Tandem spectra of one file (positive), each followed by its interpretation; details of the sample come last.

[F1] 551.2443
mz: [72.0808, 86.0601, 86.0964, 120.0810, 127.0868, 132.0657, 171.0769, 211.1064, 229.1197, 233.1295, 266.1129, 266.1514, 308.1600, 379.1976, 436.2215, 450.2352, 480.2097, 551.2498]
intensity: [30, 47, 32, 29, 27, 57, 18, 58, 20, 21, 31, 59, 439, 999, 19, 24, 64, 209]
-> Ion C22H36N6NaO9+, likely [M+Na]+ of C22H36N6O9; structure open. Another ion of the same compound would help confirm this. Elutes at 2.6 min.

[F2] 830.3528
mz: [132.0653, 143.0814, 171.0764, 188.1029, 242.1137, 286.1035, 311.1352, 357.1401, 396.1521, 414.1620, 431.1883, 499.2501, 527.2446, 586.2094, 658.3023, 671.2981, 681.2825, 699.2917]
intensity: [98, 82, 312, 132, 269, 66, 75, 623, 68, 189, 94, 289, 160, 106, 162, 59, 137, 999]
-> Small ions: 171.0764 C7H11N2O3+, 143.0814 C6H11N2O2+, 132.0653 C5H10NO3+. Elutes at 2.6 min.

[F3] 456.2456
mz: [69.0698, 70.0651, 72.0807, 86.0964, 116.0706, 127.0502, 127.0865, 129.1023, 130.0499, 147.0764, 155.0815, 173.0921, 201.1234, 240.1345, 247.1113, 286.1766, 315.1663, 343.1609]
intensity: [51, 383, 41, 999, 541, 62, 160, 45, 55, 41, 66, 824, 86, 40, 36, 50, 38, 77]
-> Ion C20H34N5O7+, likely [M+H]+ of C20H33N5O7; structure open. Elutes at 2.6 min.

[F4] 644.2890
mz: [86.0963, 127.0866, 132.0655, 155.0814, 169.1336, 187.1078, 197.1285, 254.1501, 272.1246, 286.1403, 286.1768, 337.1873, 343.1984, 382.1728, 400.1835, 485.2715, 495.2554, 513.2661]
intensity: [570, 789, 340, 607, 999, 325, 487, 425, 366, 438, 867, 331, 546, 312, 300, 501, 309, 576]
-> Formula candidates: C25H46N3O16+ (96% of fragment height). Small ions: 169.1336 C9H17N2O+, 155.0814 C7H11N2O2+, 127.0866 C6H11N2O+. Elutes at 2.6 min.

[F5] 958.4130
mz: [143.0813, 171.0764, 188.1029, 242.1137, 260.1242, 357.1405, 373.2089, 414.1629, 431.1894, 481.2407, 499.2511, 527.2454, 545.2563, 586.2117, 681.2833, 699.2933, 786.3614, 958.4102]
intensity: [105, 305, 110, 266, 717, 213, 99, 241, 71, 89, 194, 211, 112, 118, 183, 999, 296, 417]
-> Small ions: 171.0764 C7H11N2O3+, 143.0813 C6H11N2O2+. Elutes at 2.6 min.

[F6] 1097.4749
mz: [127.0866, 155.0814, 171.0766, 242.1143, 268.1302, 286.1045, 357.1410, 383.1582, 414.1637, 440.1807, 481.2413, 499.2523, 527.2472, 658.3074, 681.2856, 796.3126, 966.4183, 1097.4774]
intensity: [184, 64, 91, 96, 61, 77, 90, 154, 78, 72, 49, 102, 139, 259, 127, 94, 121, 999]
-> Small ions: 171.0766 C7H11N2O3+, 155.0814 C7H11N2O2+, 127.0866 C6H11N2O+. Elutes at 2.6 min.

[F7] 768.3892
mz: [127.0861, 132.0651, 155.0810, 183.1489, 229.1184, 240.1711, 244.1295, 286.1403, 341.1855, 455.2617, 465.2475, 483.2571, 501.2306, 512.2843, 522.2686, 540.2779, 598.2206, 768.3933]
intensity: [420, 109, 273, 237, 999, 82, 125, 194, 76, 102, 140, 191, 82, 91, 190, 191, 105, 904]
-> Small ions: 132.0651 C5H10NO3+. Elutes at 2.7 min.

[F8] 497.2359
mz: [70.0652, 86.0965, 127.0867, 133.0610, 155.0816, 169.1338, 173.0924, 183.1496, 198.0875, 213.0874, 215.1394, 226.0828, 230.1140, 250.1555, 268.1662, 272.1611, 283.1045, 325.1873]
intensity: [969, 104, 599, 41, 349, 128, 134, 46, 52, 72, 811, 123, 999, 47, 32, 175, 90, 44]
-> Fragments: 272.1611 C12H22N3O4+, 230.1140 C9H16N3O4+, 215.1394 C10H19N2O3+, 155.0816 C7H11N2O2+, 127.0867 C6H11N2O+, 70.0652 C4H8N+. Ion C21H33N6O8+, likely [M+H]+ of C21H32N6O8; structure open. Elutes at 2.7 min.

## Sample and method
Organism: Burkholderia
Mass spectrometer: Orbitrap ID-X
Preparation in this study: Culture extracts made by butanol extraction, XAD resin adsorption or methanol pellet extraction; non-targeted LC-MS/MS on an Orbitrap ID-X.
Extract: methanol pellet extraction
Method: Orbitrap ID-X LC-MS/MS
Medium: 2S4G
Dataset: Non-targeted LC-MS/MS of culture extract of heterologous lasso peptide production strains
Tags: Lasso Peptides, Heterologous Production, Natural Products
